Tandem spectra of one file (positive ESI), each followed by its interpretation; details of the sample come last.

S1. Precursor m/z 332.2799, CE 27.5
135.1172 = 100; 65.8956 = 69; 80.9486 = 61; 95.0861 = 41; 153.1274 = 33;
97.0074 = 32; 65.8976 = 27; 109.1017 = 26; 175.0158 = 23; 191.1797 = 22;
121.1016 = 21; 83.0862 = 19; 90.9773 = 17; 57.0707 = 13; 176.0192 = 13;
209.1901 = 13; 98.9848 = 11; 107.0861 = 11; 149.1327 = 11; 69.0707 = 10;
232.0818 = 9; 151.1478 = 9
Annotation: Ion C18H38NO4+, likely [M+NH4]+ of C18H34O4; structure open. The spectrum may be mixed. tR 84 s.

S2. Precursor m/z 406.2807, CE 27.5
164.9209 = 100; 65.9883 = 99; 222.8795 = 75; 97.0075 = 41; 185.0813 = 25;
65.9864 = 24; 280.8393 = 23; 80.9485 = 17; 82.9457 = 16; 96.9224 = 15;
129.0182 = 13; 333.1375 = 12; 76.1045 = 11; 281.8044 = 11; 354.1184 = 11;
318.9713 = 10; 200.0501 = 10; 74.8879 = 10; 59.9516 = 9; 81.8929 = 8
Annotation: Best ion formula, uncertain: C20H40NO7+. The call may need more than this one scan. Some main peaks are unassigned, so the spectrum may be mixed. tR 84 s.

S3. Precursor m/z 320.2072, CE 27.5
215.1282 = 100 <C11H19O4+>; 71.0499 = 39 <C4H7O+ from *C(=O)CCC>; 89.0604 = 14 <C4H9O2+ from *OC(=O)CCC>; 111.1174 = 6 <C8H15+>
Annotation: Likely Tributyrin (C4:0), CCCC(=O)OCC(COC(=O)CCC)OC(=O)CCC (C15H26O6, [M+NH4]+). tR 85 s.
Structure candidates for C15H26O6 [M+NH4]+, most likely first: Tributyrin (C4:0), CCCC(=O)OCC(COC(=O)CCC)OC(=O)CCC: 0.80; 2,3-bis(2-methylpropanoyloxy)propyl 2-methylpropanoate, CC(C)C(=O)OCC(COC(=O)C(C)C)OC(=O)C(C)C: 0.04; something else: 0.16

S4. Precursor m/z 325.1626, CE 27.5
215.1283 = 100 <C11H19O4+>; 237.1108 = 65 <C11H18NaO4+>; 325.1627 = 55 <C15H26NaO6+ precursor>; 71.0500 = 33 <C4H7O+ from *C(=O)CCC>; 80.9487 = 24;
97.0066 = 23; 179.0858 = 20; 89.0604 = 15 <C4H9O2+ from *OC(=O)CCC>; 207.1175 = 11; 82.9456 = 10;
111.1176 = 7 <C8H15+>; 209.1179 = 7 <C12H17O3+>; 127.0368 = 6 <C4H8NaO3+>; 246.0484 = 6; 131.1071 = 5 <C7H15O2+>;
201.0844 = 4; 162.2102 = 4; 107.0485 = 4 <C7H7O+>; 218.9599 = 4
Annotation: Likely Tributyrin (C4:0), CCCC(=O)OCC(COC(=O)CCC)OC(=O)CCC (C15H26O6, [M+Na]+). tR 85 s.
Structure candidates for C15H26O6 [M+Na]+, most likely first: Tributyrin (C4:0), CCCC(=O)OCC(COC(=O)CCC)OC(=O)CCC: 0.84; 1,1-di(butanoyloxy)propyl butanoate, CCCC(=O)OC(CC)(OC(=O)CCC)OC(=O)CCC: 0.04; 2,3-bis(2-methylpropanoyloxy)propyl 2-methylpropanoate, CC(C)C(=O)OCC(COC(=O)C(C)C)OC(=O)C(C)C: 0.03; something else: 0.09

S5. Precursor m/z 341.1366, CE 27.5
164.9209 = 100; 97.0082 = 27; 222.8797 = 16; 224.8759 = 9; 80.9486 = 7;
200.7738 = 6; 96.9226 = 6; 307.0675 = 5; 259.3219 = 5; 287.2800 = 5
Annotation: The ion is C15H26KO6+. This ion alone may not settle the call. Some main peaks are unassigned, so the spectrum may be mixed. tR 86 s.

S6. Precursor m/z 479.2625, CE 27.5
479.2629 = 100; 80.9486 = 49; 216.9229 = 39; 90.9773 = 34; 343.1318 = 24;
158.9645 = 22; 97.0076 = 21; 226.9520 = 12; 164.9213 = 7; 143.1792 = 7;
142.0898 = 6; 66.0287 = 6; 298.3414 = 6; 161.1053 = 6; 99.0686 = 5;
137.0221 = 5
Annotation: Best ion formula, uncertain: C24H40NaO8+. This ion alone may not settle the call. Some main peaks are unassigned, so the spectrum may be mixed. tR 87 s.

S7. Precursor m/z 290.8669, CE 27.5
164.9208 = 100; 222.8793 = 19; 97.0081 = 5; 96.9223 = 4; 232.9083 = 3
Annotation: Likely inorganic or metal-containing ion. The spectrum may be mixed. tR 87 s.

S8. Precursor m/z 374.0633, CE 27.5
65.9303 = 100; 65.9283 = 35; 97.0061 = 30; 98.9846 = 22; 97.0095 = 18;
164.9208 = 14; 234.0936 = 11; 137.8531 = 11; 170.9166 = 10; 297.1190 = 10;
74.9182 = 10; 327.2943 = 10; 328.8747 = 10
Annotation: Likely inorganic or metal-containing ion. A better scan would help confirm this. tR 88 s.

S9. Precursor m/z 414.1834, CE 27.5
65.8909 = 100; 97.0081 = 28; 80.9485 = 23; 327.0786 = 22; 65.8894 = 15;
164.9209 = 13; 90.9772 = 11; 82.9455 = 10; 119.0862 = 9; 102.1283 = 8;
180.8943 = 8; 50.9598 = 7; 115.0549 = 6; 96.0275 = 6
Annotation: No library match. Formula: undetermined. Fragments with one fitting formula: 119.0862 C9H11+, 115.0549 C9H7+, 102.1283 C6H16N+. tR 88 s.

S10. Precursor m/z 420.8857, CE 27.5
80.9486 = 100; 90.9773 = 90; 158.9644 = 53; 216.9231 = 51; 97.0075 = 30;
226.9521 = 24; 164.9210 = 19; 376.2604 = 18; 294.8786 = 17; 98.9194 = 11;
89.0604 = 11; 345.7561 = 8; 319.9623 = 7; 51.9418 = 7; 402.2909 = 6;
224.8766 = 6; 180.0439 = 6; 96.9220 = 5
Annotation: Likely inorganic or metal-containing ion. tR 89 s.

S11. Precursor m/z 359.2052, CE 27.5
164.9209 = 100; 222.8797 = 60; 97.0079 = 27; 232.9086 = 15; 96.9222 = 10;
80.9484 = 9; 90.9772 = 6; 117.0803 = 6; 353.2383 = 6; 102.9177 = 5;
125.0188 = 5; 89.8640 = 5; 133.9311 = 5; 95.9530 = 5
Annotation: Best ion formula, uncertain: C21H28NO4+. What was isolated is the M+1 isotope of that ion. The spectrum may be mixed. tR 89 s.

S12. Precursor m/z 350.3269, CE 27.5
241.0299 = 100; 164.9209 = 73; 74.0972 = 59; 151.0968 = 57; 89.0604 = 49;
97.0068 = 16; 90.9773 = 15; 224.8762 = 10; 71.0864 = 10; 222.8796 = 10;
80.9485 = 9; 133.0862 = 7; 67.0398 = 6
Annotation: Best ion formula, uncertain: C19H44NO4+. Some main peaks are unassigned, so the spectrum may be mixed. The spectrum may be mixed. tR 90 s.

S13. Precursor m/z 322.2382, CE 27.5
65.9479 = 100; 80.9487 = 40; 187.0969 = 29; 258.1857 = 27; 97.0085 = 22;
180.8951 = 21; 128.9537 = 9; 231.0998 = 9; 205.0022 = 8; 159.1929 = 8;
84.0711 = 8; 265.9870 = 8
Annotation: Best ion formula, uncertain: C19H32NO3+. A better scan would help confirm this. Some main peaks are unassigned, so the spectrum may be mixed. tR 91 s.

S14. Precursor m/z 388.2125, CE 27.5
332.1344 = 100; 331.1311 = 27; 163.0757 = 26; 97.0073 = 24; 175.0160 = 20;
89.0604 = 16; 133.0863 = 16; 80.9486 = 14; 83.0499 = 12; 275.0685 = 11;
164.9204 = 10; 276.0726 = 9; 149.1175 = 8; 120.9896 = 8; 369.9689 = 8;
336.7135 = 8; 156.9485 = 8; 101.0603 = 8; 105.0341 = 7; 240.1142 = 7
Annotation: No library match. Formula: undetermined. Fragments with one fitting formula: 149.1175 C7H17O3+, 133.0863 C6H13O3+, 101.0603 C5H9O2+, 89.0604 C4H9O2+, 83.0499 C5H7O+. Often a marker: 133.0863 (polyethylene glycol unit), 89.0604 (polyethylene glycol unit); isomers are possible. tR 91 s.

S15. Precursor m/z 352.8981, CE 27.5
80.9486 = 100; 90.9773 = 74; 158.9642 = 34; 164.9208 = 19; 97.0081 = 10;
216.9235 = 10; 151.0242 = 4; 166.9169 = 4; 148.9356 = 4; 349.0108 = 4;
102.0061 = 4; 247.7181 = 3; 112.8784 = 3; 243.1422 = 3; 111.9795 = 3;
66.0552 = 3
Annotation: Likely inorganic or metal-containing ion. tR 91 s.

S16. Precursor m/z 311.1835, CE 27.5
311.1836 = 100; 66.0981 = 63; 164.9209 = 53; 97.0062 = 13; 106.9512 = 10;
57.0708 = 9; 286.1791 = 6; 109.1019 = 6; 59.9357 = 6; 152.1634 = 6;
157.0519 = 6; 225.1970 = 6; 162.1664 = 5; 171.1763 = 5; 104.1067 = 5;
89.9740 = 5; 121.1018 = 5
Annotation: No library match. Formula: undetermined. Fragments with one fitting formula: 121.1018 C9H13+, 109.1019 C8H13+. tR 93 s.

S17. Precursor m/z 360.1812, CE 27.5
163.0757 = 100 <C10H11O2+>; 105.0341 = 20 <C7H5O+>; 97.0077 = 8; 164.9211 = 7
Annotation: The ion is C20H26NO5+. A better scan would help confirm this. tR 94 s.

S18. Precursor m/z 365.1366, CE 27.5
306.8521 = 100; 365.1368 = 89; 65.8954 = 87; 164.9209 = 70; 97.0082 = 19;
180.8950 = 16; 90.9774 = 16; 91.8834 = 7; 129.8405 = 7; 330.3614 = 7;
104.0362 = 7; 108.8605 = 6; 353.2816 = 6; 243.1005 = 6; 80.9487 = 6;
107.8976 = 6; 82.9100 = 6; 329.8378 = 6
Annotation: The ion is C20H22NaO5+. This ion alone may not settle the call. Some main peaks are unassigned, so the spectrum may be mixed. tR 94 s.

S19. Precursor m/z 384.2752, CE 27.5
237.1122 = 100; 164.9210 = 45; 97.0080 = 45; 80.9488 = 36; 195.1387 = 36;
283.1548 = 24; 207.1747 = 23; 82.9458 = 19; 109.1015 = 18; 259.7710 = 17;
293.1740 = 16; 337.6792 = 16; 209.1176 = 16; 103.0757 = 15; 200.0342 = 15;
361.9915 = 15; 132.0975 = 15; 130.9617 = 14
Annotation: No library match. Formula: undetermined. Fragments with one fitting formula: 109.1015 C8H13+, 103.0757 C5H11O2+. tR 94 s.

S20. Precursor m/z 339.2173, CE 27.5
237.1127 = 100 <C13H17O4+>; 209.1176 = 71 <C12H17O3+>; 164.9210 = 45; 222.8800 = 20; 97.0062 = 14;
82.9455 = 11; 80.9486 = 9; 339.2145 = 8 <C19H31O5+ precursor>; 283.1542 = 7 <C15H23O5+>; 57.0707 = 7 <C4H9+>;
293.1751 = 6 <C17H25O4+>; 253.1084 = 3; 181.0501 = 3; 199.8275 = 3; 84.9921 = 3;
85.9289 = 3; 54.9577 = 3; 118.9248 = 3; 95.1109 = 3
Annotation: Best ion formula, uncertain: C19H31O5+. tR 94 s.

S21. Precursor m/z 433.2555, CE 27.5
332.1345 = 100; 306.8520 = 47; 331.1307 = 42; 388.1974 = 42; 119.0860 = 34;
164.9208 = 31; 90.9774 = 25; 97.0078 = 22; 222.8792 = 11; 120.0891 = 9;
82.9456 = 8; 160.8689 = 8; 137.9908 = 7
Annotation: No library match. Formula: undetermined. Precursor loses C2H7N to 388.1974. Fragments with one fitting formula: 119.0860 C9H11+. tR 95 s.

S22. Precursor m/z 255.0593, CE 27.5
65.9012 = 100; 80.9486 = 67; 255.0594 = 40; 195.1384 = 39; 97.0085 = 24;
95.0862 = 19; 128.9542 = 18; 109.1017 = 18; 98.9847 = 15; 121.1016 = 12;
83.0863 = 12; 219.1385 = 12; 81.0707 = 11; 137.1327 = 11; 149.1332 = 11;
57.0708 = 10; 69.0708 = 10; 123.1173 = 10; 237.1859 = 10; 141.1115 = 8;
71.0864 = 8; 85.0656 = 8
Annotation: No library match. Formula: undetermined. The spectrum may be mixed. tR 95 s.

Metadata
Sample origin: Homo sapiens
Instrument: Thermo Q Exactive Orbitrap
Strain: TERT-hWA
Treatment: adipogenic differentiation cocktail
Material: Adipocyte spheroids
Method: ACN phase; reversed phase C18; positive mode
Time: day 19
Extract: ACN phase
Study: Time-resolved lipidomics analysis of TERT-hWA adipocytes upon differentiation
